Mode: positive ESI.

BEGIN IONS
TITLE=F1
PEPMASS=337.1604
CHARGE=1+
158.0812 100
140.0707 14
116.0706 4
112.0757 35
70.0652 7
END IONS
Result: Likely formula C13H21NO8 ([M+NH4]+, ion C13H25N2O8+). Class: Carboxylic acids and derivatives. It comes off at 2.3 min.
Structure candidates for C13H21NO8 [M+NH4]+, most likely first: 16% CC(=O)N1CCCC1C(=O)OC1OC(CO)C(O)C(O)C1O (in silico); 84% other

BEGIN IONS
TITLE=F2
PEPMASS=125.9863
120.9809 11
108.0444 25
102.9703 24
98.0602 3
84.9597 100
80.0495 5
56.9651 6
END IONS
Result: Probably not a sample metabolite as such: calcium adduct ion, CaC3H4NO2+. It comes off at 2.3 min.

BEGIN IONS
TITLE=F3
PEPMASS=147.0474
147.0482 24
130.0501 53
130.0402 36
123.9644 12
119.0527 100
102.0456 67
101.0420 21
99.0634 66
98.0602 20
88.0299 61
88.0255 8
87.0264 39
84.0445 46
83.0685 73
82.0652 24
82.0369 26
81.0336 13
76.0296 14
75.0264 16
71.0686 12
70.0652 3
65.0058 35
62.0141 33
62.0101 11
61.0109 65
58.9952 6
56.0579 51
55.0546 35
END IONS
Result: Losses from the precursor: CO to 119.0527, CH2O2 to 101.0420, C2H4O2 to 87.0264. Composition C6H11O2S+; not identified further. This ion alone may not settle the call. Much of the strong signal is not assigned to this ion. It comes off at 2.1 min.

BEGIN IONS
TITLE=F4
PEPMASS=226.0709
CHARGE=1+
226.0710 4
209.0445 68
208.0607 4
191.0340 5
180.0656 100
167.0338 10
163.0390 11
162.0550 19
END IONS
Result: Losses from the precursor: NH3 to 209.0445, CH2O2 to 180.0656, CH2O2 + H2O to 162.0550. Tentatively 3-carboxytyrosine, NC(Cc1ccc(O)c(C(=O)O)c1)C(=O)O (C10H11NO5, [M+H]+). Class: Carboxylic acids and derivatives. It comes off at 2.3 min.
Structure candidates for C10H11NO5 [M+H]+, most likely first: 56% 3-carboxytyrosine, NC(Cc1ccc(O)c(C(=O)O)c1)C(=O)O; 44% other

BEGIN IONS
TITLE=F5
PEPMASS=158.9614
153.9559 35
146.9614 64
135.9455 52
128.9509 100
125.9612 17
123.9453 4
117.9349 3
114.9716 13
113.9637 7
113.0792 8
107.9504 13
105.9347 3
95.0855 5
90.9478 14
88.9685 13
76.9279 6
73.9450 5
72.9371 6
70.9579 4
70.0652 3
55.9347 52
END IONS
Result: Likely inorganic or metal-containing ion. It comes off at 2.2 min.

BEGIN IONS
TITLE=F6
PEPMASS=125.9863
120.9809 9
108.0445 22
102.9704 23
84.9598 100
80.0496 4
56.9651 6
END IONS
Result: Probably not a sample metabolite as such: calcium adduct ion, CaC3H4NO2+. It comes off at 2.2 min.

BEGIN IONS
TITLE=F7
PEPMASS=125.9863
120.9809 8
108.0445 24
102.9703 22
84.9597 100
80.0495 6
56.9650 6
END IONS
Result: Probably not a sample metabolite as such: calcium adduct ion, CaC3H4NO2+. It comes off at 2.3 min.

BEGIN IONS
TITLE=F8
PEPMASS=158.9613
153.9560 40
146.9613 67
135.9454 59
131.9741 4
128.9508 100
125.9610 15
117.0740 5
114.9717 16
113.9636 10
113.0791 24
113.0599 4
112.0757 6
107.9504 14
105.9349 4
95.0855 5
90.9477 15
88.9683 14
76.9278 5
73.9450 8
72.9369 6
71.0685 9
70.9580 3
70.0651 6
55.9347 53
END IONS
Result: Likely inorganic or metal-containing ion. It comes off at 2.3 min.

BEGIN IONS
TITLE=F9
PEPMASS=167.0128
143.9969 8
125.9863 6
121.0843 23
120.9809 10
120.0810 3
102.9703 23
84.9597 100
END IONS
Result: Likely inorganic or metal-containing ion. This scan alone may not settle the call. It comes off at 2.4 min.

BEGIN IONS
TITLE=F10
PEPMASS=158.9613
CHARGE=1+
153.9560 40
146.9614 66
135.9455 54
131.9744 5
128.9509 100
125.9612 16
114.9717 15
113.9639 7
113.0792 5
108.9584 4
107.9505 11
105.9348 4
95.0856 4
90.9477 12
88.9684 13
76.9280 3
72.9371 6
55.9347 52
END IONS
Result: Likely inorganic or metal-containing ion. It comes off at 2.1 min.

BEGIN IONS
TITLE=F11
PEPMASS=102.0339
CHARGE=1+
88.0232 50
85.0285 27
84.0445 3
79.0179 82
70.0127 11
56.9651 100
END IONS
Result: No formula scored well. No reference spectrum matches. It comes off at 2.2 min.

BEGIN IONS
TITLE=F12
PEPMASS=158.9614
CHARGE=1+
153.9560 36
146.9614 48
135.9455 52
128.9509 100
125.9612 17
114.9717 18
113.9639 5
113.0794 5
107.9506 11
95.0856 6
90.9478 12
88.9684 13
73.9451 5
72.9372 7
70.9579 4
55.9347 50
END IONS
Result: Likely inorganic or metal-containing ion. It comes off at 2.2 min.

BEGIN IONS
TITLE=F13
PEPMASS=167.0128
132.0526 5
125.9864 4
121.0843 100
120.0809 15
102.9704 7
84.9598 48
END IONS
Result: Likely inorganic or metal-containing ion. This scan alone may not settle the call. It comes off at 2.3 min.

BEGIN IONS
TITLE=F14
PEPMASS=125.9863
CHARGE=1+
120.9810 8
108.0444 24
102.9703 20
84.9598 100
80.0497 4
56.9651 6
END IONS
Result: Probably not a sample metabolite as such: calcium adduct ion, CaC3H4NO2+. It comes off at 2.2 min.

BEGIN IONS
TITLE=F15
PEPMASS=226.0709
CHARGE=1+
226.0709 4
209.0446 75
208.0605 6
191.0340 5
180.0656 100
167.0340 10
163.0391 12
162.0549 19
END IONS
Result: Losses from the precursor: NH3 to 209.0446, CH2O2 to 180.0656, CH2O2 + H2O to 162.0549. Tentatively 3-carboxytyrosine, NC(Cc1ccc(O)c(C(=O)O)c1)C(=O)O (C10H11NO5, [M+H]+). Class: Carboxylic acids and derivatives. It comes off at 2.2 min.
Structure candidates for C10H11NO5 [M+H]+, most likely first: 56% 3-carboxytyrosine, NC(Cc1ccc(O)c(C(=O)O)c1)C(=O)O; 44% other

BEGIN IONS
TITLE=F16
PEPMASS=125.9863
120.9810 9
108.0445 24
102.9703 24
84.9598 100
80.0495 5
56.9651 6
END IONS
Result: Probably not a sample metabolite as such: calcium adduct ion, CaC3H4NO2+. It comes off at 2.1 min.

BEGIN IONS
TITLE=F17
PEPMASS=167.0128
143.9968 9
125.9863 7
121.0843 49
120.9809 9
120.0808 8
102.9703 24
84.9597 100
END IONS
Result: Likely inorganic or metal-containing ion. This scan alone may not settle the call. It comes off at 2.3 min.

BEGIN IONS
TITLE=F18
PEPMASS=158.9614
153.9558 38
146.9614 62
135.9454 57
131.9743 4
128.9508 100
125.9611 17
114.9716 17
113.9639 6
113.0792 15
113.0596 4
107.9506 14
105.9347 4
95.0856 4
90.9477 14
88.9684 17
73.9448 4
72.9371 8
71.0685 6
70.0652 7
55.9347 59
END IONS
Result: Likely inorganic or metal-containing ion. It comes off at 2.3 min.

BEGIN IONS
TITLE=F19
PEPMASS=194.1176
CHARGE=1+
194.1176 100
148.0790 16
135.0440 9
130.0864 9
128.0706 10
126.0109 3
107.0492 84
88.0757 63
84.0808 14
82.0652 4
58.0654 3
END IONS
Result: Losses from the precursor: C3H9N to 135.0440. Tentatively 2-(morpholin-4-ylmethyl)phenol, Oc1ccccc1CN1CCOCC1 (C11H15NO2, [M+H]+). It comes off at 2.3 min.
Structure candidates for C11H15NO2 [M+H]+, most likely first: 64% 2-(morpholin-4-ylmethyl)phenol, Oc1ccccc1CN1CCOCC1; 5% N-[(2-hydroxyphenyl)methyl]butanamide, CCCC(=O)NCc1ccccc1O; 3% N-[(2-hydroxyphenyl)methyl]-2-methylpropanamide, CC(C)C(=O)NCc1ccccc1O; 28% other

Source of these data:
Species: Arabidopsis thaliana
Instrument: Q Exactive
Genotype: tt4-2 mutant expressing kava SPS2
Data set: Expression of kava SPS1, SPS2, and CHS in Arabidopsis thaliana
Accession: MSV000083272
